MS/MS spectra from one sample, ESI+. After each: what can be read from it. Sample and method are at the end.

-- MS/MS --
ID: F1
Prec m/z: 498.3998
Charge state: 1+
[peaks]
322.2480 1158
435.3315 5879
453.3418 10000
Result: Losses from the precursor: C2H7N to 453.3418. RT = 235 s

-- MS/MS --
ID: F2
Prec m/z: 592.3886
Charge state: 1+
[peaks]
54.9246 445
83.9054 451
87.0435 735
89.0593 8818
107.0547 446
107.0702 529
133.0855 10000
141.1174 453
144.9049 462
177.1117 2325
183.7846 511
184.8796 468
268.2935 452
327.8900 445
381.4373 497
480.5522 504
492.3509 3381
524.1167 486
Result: Tentative composition C26H58NO13+. Likely class: Organooxygen compounds. RT = 240 s.
Annotated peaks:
- m/z 492.3509 C25H50NO8+
- m/z 177.1117 C8H17O4+
- m/z 133.0855 C6H13O3+
- m/z 107.0702 C4H11O3+
- m/z 89.0593 C4H9O2+
- m/z 87.0435 C4H7O2+

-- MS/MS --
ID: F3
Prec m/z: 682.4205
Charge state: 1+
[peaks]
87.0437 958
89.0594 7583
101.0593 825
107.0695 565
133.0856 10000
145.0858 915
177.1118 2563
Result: C29H64NO16+; most likely C29H60O16 as [M+NH4]+. No structure assigned. RT = 242 s.
Annotated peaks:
- m/z 177.1118 C8H17O4+
- m/z 145.0858 C7H13O3+
- m/z 133.0856 C6H13O3+
- m/z 107.0695 C4H11O3+
- m/z 101.0593 C5H9O2+
- m/z 89.0594 C4H9O2+
- m/z 87.0437 C4H7O2+
Candidates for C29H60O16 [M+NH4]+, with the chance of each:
- OCCOCCOCCOCCOCCOCCOCCOCC(O)COCCOCCOCCOCCOCCOCCO (in silico): 0.09
- COC(O)COCCOCCOCCOCCOCCOCCOCCOCCOCCOCCOCCOCCOCCO: 0.05
- OCCOCCOCCOCCOCCOCCOCC(O)CC(O)COCCOCCOCCOCCOCCOCCO (in silico): 0.03
- not listed: 0.83

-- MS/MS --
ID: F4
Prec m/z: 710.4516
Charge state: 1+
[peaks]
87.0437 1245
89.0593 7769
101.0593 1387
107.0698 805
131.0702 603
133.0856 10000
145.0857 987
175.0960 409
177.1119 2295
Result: C31H68NO16+; most likely C31H64O16 as [M+NH4]+. No structure assigned. RT = 245 s.
Annotated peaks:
- m/z 177.1119 C8H17O4+
- m/z 175.0960 C8H15O4+
- m/z 145.0857 C7H13O3+
- m/z 133.0856 C6H13O3+
- m/z 131.0702 C6H11O3+
- m/z 107.0698 C4H11O3+
- m/z 101.0593 C5H9O2+
- m/z 89.0593 C4H9O2+
- m/z 87.0437 C4H7O2+
Candidates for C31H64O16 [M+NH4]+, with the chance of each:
- COCCOCCOCCOCCOCCOCCOCCOCCOCCOCCOCCOCCOCCOCCOCCO: 0.15
- OCCOCCOCCOCCOCCOCCOCCCOCCOCCOCCOCCOCCOCCOCCOCCO (in silico): 0.03
- CC(COCCOCCOCCOCCOCCOCCOCCO)OCCOCCOCCOCCOCCOCCOCCO (in silico): 0.03
- OCCOCCOCCOCCOCCOCCOCCOCCCOCCOCCOCCOCCOCCOCCOCCO (in silico): 0.03
- not listed: 0.76

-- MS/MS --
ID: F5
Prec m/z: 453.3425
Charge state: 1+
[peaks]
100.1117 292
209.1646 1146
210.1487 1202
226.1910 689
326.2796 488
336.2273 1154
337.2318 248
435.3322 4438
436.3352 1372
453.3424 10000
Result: Tentatively O=C1CCCCC(=O)NCCCCCCNC(=O)CCCCC(=O)NCCCCCCN1 (C24H44N4O4, [M+H]+). Likely class: Lactams. RT = 247 s.
Annotated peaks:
- m/z 453.3424 C24H45N4O4+ precursor
- m/z 435.3322 C24H43N4O3+ (H2O lost)
- m/z 336.2273 C18H30N3O3+
- m/z 326.2796 C18H36N3O2+
- m/z 226.1910 C12H24N3O+
- m/z 210.1487 C12H20NO2+
- m/z 209.1646 C12H21N2O+
- m/z 100.1117 C6H14N+
Candidates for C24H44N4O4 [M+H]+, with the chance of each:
- O=C1CCCCC(=O)NCCCCCCNC(=O)CCCCC(=O)NCCCCCCN1: 0.65
- O=C1CCCCCNC(=O)CCCCCNC(=O)CCCCCNC(=O)CCCCCN1: 0.08
- not listed: 0.27

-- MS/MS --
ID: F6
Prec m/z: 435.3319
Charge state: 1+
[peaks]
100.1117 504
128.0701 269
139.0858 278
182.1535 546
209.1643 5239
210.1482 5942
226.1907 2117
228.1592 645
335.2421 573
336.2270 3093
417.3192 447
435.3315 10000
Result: Tentative composition C24H43N4O3+. A better scan would help confirm this. RT = 249 s.
Annotated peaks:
- m/z 435.3315 C24H43N4O3+ precursor
- m/z 336.2270 C18H30N3O3+ (C6H13N lost)
- m/z 228.1592 C12H22NO3+
- m/z 226.1907 C12H24N3O+
- m/z 210.1482 C12H20NO2+
- m/z 209.1643 C12H21N2O+
- m/z 182.1535 C11H20NO+
- m/z 139.0858 C7H11N2O+
- m/z 128.0701 C6H10NO2+
- m/z 100.1117 C6H14N+

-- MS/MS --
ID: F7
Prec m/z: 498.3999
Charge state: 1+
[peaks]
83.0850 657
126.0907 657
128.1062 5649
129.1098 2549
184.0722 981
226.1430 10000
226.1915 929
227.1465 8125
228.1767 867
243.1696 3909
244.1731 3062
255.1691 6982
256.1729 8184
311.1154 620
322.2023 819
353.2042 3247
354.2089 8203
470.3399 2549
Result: Small ions: 128.1062 C7H14NO+, 126.0907 C7H12NO+, 83.0850 C6H11+. RT = 251 s

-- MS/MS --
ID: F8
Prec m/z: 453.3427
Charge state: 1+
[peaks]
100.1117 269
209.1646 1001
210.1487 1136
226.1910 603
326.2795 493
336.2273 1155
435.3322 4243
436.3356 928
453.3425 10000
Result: Tentatively O=C1CCCCC(=O)NCCCCCCNC(=O)CCCCC(=O)NCCCCCCN1 (C24H44N4O4, [M+H]+). Likely class: Lactams. RT = 263 s.
Annotated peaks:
- m/z 453.3425 C24H45N4O4+ precursor
- m/z 435.3322 C24H43N4O3+ (H2O lost)
- m/z 336.2273 C18H30N3O3+
- m/z 326.2795 C18H36N3O2+
- m/z 226.1910 C12H24N3O+
- m/z 210.1487 C12H20NO2+
- m/z 209.1646 C12H21N2O+
- m/z 100.1117 C6H14N+
Candidates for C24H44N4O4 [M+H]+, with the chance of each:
- O=C1CCCCC(=O)NCCCCCCNC(=O)CCCCC(=O)NCCCCCCN1: 0.65
- O=C1CCCCCNC(=O)CCCCCNC(=O)CCCCCNC(=O)CCCCCN1: 0.08
- not listed: 0.27

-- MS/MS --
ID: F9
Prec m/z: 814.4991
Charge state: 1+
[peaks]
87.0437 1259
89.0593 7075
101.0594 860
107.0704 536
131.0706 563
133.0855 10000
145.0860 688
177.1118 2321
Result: C35H76NO19+; most likely C35H72O19 as [M+NH4]+. No structure assigned. RT = 263 s.
Annotated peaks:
- m/z 177.1118 C8H17O4+
- m/z 145.0860 C7H13O3+
- m/z 133.0855 C6H13O3+
- m/z 131.0706 C6H11O3+
- m/z 107.0704 C4H11O3+
- m/z 101.0594 C5H9O2+
- m/z 89.0593 C4H9O2+
- m/z 87.0437 C4H7O2+
Candidates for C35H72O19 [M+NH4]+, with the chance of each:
- OCCOCCOCCOCCOCCOCCOCCOCCOCCOCCOCCOCCOCCOCCOCCOCCOCC(O)CO (in silico): 0.08
- OCCOCCOCCOCCOCC(COCCOCCOCCO)(COCCOCCOCCOCCO)COCCOCCOCCOCCO: 0.05
- not listed: 0.87

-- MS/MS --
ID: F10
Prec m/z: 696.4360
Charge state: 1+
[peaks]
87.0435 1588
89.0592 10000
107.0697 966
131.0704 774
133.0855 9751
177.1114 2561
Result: [M+NH4]+ of C30H62O16, probably HO-PEG15-OH, OCCOCCOCCOCCOCCOCCOCCOCCOCCOCCOCCOCCOCCOCCOCCO. Likely class: Organooxygen compounds. RT = 265 s.
Annotated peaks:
- m/z 177.1114 C8H17O4+ (piece *CCOCCOCCOCCO)
- m/z 133.0855 C6H13O3+ (piece *CCOCCOCCO)
- m/z 131.0704 C6H11O3+
- m/z 107.0697 C4H11O3+ (piece *OCCOCCO)
- m/z 89.0592 C4H9O2+ (piece *CCOCCO)
- m/z 87.0435 C4H7O2+
Candidates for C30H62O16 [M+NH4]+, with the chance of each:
- HO-PEG15-OH, OCCOCCOCCOCCOCCOCCOCCOCCOCCOCCOCCOCCOCCOCCOCCO: 0.88
- not listed: 0.12

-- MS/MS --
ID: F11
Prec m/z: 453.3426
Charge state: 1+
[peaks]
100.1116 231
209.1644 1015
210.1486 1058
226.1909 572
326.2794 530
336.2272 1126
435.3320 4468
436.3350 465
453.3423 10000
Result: Tentatively O=C1CCCCC(=O)NCCCCCCNC(=O)CCCCC(=O)NCCCCCCN1 (C24H44N4O4, [M+H]+). Likely class: Lactams. RT = 267 s.
Annotated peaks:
- m/z 453.3423 C24H45N4O4+ precursor
- m/z 435.3320 C24H43N4O3+ (H2O lost)
- m/z 336.2272 C18H30N3O3+
- m/z 326.2794 C18H36N3O2+
- m/z 226.1909 C12H24N3O+
- m/z 210.1486 C12H20NO2+
- m/z 209.1644 C12H21N2O+
- m/z 100.1116 C6H14N+
Candidates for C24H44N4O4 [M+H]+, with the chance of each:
- O=C1CCCCC(=O)NCCCCCCNC(=O)CCCCC(=O)NCCCCCCN1: 0.65
- O=C1CCCCCNC(=O)CCCCCNC(=O)CCCCCNC(=O)CCCCCN1: 0.08
- not listed: 0.27

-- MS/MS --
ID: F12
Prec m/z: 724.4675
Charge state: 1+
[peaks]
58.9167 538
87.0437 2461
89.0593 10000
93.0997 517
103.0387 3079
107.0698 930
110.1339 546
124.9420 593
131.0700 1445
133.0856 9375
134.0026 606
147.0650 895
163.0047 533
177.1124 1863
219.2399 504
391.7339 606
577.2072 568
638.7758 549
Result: Tentative composition C32H70NO16+. RT = 268 s.
Annotated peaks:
- m/z 177.1124 C8H17O4+
- m/z 147.0650 C6H11O4+
- m/z 133.0856 C6H13O3+
- m/z 131.0700 C6H11O3+
- m/z 107.0698 C4H11O3+
- m/z 103.0387 C4H7O3+
- m/z 89.0593 C4H9O2+
- m/z 87.0437 C4H7O2+
Candidates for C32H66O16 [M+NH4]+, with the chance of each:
- OCCOCCOCCOCCOCCOCCOCCOCCCCOCCOCCOCCOCCOCCOCCOCCO (in silico): 0.11
- CCOCCOCCOCCOCCOCCOCCOCCOCCOCCOCCOCCOCCOCCOCCOCCO: 0.04
- not listed: 0.85

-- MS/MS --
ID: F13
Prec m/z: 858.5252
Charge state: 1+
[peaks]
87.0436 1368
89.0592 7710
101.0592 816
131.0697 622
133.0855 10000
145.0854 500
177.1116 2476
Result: Tentative composition C37H80NO20+. RT = 269 s.
Annotated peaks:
- m/z 177.1116 C8H17O4+
- m/z 145.0854 C7H13O3+
- m/z 133.0855 C6H13O3+
- m/z 131.0697 C6H11O3+
- m/z 101.0592 C5H9O2+
- m/z 89.0592 C4H9O2+
- m/z 87.0436 C4H7O2+

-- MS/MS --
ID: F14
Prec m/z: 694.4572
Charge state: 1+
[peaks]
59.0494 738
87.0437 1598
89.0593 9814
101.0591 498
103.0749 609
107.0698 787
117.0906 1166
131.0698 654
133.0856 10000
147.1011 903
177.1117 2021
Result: C31H68NO15+; most likely C31H64O15 as [M+NH4]+. No structure assigned. Likely class: Organooxygen compounds. RT = 317 s.
Annotated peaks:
- m/z 177.1117 C8H17O4+
- m/z 147.1011 C7H15O3+
- m/z 133.0856 C6H13O3+
- m/z 131.0698 C6H11O3+
- m/z 117.0906 C6H13O2+
- m/z 107.0698 C4H11O3+
- m/z 103.0749 C5H11O2+
- m/z 101.0591 C5H9O2+
- m/z 89.0593 C4H9O2+
- m/z 87.0437 C4H7O2+
- m/z 59.0494 C3H7O+

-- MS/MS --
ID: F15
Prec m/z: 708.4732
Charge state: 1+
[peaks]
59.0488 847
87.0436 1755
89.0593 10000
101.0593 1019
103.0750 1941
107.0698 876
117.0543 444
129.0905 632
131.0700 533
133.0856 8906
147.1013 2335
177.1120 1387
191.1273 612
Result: C32H70NO15+; most likely C32H66O15 as [M+NH4]+. No structure assigned. Likely class: Organooxygen compounds. RT = 335 s.
Annotated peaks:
- m/z 191.1273 C9H19O4+
- m/z 177.1120 C8H17O4+
- m/z 147.1013 C7H15O3+
- m/z 133.0856 C6H13O3+
- m/z 131.0700 C6H11O3+
- m/z 129.0905 C7H13O2+
- m/z 117.0543 C5H9O3+
- m/z 107.0698 C4H11O3+
- m/z 103.0750 C5H11O2+
- m/z 101.0593 C5H9O2+
- m/z 89.0593 C4H9O2+
- m/z 87.0436 C4H7O2+
- m/z 59.0488 C3H7O+

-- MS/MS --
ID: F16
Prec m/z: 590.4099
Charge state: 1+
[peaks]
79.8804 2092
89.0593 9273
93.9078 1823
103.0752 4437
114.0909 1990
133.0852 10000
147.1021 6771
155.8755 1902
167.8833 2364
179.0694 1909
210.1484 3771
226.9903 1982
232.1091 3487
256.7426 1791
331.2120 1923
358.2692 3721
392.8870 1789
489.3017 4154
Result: Composition C27H60NO12+; not identified further. Likely class: Organooxygen compounds. A better scan would help confirm this. RT = 346 s.
Annotated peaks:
- m/z 232.1091 C14H16O3+•
- m/z 210.1484 C12H20NO2+
- m/z 179.0694 C10H11O3+
- m/z 147.1021 C7H15O3+
- m/z 133.0852 C6H13O3+
- m/z 103.0752 C5H11O2+
- m/z 89.0593 C4H9O2+

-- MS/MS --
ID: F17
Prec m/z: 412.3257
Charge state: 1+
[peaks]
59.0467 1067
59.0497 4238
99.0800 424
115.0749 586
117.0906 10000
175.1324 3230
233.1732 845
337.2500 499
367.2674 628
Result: C20H46NO7+; most likely C20H42O7 as [M+NH4]+. No structure assigned. RT = 347 s.
Annotated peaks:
- m/z 367.2674 C18H39O7+ (C2H7N lost)
- m/z 175.1324 C9H19O3+
- m/z 117.0906 C6H13O2+
- m/z 115.0749 C6H11O2+
- m/z 99.0800 C6H11O+
- m/z 59.0497 C3H7O+
Candidates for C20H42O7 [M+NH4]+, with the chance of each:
- CCOC(C)COC(C)COC(C)COC(C)COC(C)COC(C)CO: 0.34
- CCOCC(C)OCC(C)OCC(C)OCC(C)OCC(C)OCC(C)O: 0.25
- not listed: 0.41

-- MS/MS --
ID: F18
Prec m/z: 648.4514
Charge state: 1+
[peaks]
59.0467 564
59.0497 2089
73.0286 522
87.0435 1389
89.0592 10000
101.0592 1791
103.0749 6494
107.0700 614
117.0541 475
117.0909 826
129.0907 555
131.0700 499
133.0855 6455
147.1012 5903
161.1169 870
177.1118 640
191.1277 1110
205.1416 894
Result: C30H66NO13+; most likely C30H62O13 as [M+NH4]+. No structure assigned. Likely class: Organooxygen compounds. RT = 374 s.
Annotated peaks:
- m/z 191.1277 C9H19O4+
- m/z 177.1118 C8H17O4+
- m/z 161.1169 C8H17O3+
- m/z 147.1012 C7H15O3+
- m/z 133.0855 C6H13O3+
- m/z 131.0700 C6H11O3+
- m/z 129.0907 C7H13O2+
- m/z 117.0909 C6H13O2+
- m/z 117.0541 C5H9O3+
- m/z 107.0700 C4H11O3+
- m/z 103.0749 C5H11O2+
- m/z 101.0592 C5H9O2+
- m/z 89.0592 C4H9O2+
- m/z 87.0435 C4H7O2+
- m/z 73.0286 C3H5O2+
- m/z 59.0497 C3H7O+

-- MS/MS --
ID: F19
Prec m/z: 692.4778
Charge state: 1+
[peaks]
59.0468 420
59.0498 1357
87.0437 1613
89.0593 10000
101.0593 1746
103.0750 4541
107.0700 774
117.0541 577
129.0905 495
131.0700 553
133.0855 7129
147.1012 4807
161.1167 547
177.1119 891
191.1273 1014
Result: C32H70NO14+; most likely C32H66O14 as [M+NH4]+. No structure assigned. Likely class: Organooxygen compounds. RT = 380 s.
Annotated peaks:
- m/z 191.1273 C9H19O4+
- m/z 177.1119 C8H17O4+
- m/z 161.1167 C8H17O3+
- m/z 147.1012 C7H15O3+
- m/z 133.0855 C6H13O3+
- m/z 131.0700 C6H11O3+
- m/z 129.0905 C7H13O2+
- m/z 117.0541 C5H9O3+
- m/z 107.0700 C4H11O3+
- m/z 103.0750 C5H11O2+
- m/z 101.0593 C5H9O2+
- m/z 89.0593 C4H9O2+
- m/z 87.0437 C4H7O2+
- m/z 59.0498 C3H7O+

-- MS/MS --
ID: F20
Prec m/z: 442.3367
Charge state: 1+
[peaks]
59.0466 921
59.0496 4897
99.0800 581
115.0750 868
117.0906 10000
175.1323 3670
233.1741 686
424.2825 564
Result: Tentatively PPG (7), CC(O)COC(C)COC(C)COC(C)COC(C)COC(C)COC(C)CO (C21H44O8, [M+NH4]+). Likely class: Organooxygen compounds. RT = 385 s.
Annotated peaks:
- m/z 233.1741 C12H25O4+
- m/z 175.1323 C9H19O3+
- m/z 117.0906 C6H13O2+
- m/z 115.0750 C6H11O2+
- m/z 99.0800 C6H11O+
- m/z 59.0496 C3H7O+
Candidates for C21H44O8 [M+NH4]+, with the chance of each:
- PPG (7), CC(O)COC(C)COC(C)COC(C)COC(C)COC(C)COC(C)CO: 0.50
- CC(O)COCC(C)OCC(C)OCC(C)OCC(C)OCC(C)OCC(C)O: 0.06
- not listed: 0.44

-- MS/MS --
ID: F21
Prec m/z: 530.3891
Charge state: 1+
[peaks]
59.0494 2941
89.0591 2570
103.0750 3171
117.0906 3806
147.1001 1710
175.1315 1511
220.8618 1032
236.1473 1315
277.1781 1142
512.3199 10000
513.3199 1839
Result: C25H56NO10+; most likely C25H52O10 as [M+NH4]+. No structure assigned. A better scan would help confirm this. RT = 398 s.
Annotated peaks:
- m/z 277.1781 C17H25O3+
- m/z 175.1315 C9H19O3+
- m/z 147.1001 C7H15O3+
- m/z 117.0906 C6H13O2+
- m/z 103.0750 C5H11O2+
- m/z 89.0591 C4H9O2+
- m/z 59.0494 C3H7O+

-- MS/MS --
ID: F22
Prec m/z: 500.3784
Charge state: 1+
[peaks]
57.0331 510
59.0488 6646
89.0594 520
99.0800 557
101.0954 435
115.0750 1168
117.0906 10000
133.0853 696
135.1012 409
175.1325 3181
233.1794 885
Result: [M+NH4]+ of C24H50O9, probably PPG (8), CC(O)COC(C)COC(C)COC(C)COC(C)COC(C)COC(C)COC(C)CO. Likely class: Organooxygen compounds. RT = 423 s.
Annotated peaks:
- m/z 175.1325 C9H19O3+
- m/z 135.1012 C6H15O3+
- m/z 133.0853 C6H13O3+
- m/z 117.0906 C6H13O2+
- m/z 115.0750 C6H11O2+
- m/z 101.0954 C6H13O+
- m/z 99.0800 C6H11O+
- m/z 89.0594 C4H9O2+ (piece *COC(C)CO)
- m/z 59.0488 C3H7O+
- m/z 57.0331 C3H5O+
Candidates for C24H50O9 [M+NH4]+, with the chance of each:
- PPG (8), CC(O)COC(C)COC(C)COC(C)COC(C)COC(C)COC(C)COC(C)CO: 0.71
- CC(O)COC(C)COC(C)COC(C)COCC(C)OCC(C)OCC(C)OCC(C)O: 0.06
- not listed: 0.23

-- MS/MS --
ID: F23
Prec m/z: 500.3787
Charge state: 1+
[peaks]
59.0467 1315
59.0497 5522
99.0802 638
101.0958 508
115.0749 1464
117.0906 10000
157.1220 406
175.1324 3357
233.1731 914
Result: [M+NH4]+ of C24H50O9, probably PPG (8), CC(O)COC(C)COC(C)COC(C)COC(C)COC(C)COC(C)COC(C)CO. Likely class: Organooxygen compounds. RT = 434 s.
Annotated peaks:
- m/z 233.1731 C12H25O4+
- m/z 175.1324 C9H19O3+
- m/z 157.1220 C9H17O2+
- m/z 117.0906 C6H13O2+
- m/z 115.0749 C6H11O2+
- m/z 101.0958 C6H13O+
- m/z 99.0802 C6H11O+
- m/z 59.0497 C3H7O+
Candidates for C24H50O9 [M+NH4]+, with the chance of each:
- PPG (8), CC(O)COC(C)COC(C)COC(C)COC(C)COC(C)COC(C)COC(C)CO: 0.85
- not listed: 0.15

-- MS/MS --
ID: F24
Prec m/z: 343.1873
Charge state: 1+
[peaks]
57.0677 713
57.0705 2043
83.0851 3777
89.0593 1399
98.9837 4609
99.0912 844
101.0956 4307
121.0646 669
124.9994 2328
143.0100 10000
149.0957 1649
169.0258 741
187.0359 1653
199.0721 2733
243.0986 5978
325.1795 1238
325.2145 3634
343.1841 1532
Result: Tentatively bis(2-butoxyethyl) 2-hydroxyethyl phosphate, CCCCOCCOP(=O)(OCCO)OCCOCCCC (C14H31O7P, [M+H]+). Likely class: Organic phosphoric acids and derivatives. RT = 438 s.
Annotated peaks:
- m/z 343.1841 C14H32O7P+ precursor
- m/z 243.0986 C8H20O6P+
- m/z 199.0721 C6H16O5P+
- m/z 187.0359 C4H12O6P+
- m/z 169.0258 C4H10O5P+
- m/z 149.0957 C10H13O+
- m/z 143.0100 C2H8O5P+
- m/z 124.9994 C2H6O4P+
- m/z 121.0646 C8H9O+
- m/z 101.0956 C6H13O+
- m/z 98.9837 H4O4P+
- m/z 89.0593 C4H9O2+
- m/z 83.0851 C6H11+
- m/z 57.0705 C4H9+
Candidates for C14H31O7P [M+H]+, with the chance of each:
- bis(2-butoxyethyl) 2-hydroxyethyl phosphate, CCCCOCCOP(=O)(OCCO)OCCOCCCC: 0.59
- CCCCOCCOCCOP(=O)(O)OCCOCCCC (in silico): 0.05
- not listed: 0.36

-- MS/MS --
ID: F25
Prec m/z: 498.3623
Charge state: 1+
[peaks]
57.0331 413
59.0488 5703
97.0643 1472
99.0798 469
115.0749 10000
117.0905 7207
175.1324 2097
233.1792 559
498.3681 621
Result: C24H52NO9+; most likely C24H48O9 as [M+NH4]+. No structure assigned. Likely class: Organooxygen compounds. RT = 445 s.
Annotated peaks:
- m/z 175.1324 C9H19O3+
- m/z 117.0905 C6H13O2+
- m/z 115.0749 C6H11O2+
- m/z 99.0798 C6H11O+
- m/z 97.0643 C6H9O+
- m/z 59.0488 C3H7O+
- m/z 57.0331 C3H5O+

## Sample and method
Source given for the study: environmental samples
Instrument: LTQ Orbitrap Elite
Preparation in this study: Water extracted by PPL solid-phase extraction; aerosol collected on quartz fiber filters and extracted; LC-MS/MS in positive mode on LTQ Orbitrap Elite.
Site: Imperial Beach
Latitude and longitude as deposited: 32.58 N, 117.13 W
Method: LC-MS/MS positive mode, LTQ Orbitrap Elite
Material: aerosol
Setting: coastal air
Project: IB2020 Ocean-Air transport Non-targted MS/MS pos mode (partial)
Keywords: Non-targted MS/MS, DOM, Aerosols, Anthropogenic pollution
